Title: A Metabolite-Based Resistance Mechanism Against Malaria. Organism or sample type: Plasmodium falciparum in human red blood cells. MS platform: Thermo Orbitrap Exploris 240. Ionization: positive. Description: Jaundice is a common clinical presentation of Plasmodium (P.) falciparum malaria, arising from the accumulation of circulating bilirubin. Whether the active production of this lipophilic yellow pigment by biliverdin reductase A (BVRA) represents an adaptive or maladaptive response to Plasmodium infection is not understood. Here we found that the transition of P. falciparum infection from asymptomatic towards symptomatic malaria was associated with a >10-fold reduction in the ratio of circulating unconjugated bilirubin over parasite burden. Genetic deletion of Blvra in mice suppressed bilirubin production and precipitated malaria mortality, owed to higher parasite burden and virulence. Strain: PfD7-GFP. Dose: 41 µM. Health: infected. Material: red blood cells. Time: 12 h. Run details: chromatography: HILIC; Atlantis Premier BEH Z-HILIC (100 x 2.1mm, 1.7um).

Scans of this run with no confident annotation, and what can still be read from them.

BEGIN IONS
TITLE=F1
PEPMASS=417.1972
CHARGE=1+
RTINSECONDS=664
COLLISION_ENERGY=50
110.0714 100 C5H8N3+
150.0911 35 C9H12NO+
156.0770 92 C6H10N3O2+
180.1013 54 C10H14NO2+
216.1229 45 C10H18NO4+
333.1573 79
END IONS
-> Ion formula probably C17H29N4O8+.
Possible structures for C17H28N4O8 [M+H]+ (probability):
CC(C)C(NCC(=O)C(O)C(O)C(O)CO)C(=O)NC(Cc1cnc[nH]1)C(=O)O (in silico): 0.13
CC(C)C(NCC1(O)OCC(O)C(O)C1O)C(=O)NC(Cc1cnc[nH]1)C(=O)O: 0.07
something else: 0.80

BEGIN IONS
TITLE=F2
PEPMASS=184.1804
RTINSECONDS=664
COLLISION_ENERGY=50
72.0809 100 C4H10N+
85.8940 34
94.0556 38
113.1072 61 C6H13N2+
172.0866 33
END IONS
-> Likely formula C10H21N3 ([M+H]+, ion C10H22N3+).

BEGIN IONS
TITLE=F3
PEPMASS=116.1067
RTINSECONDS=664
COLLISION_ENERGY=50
70.0651 100 C4H8N+
72.0809 34 C4H10N+
116.1074 10 precursor
END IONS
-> Ion formula C6H14NO+; adduct and structure open. A better scan would help confirm this. The spectrum may be mixed.
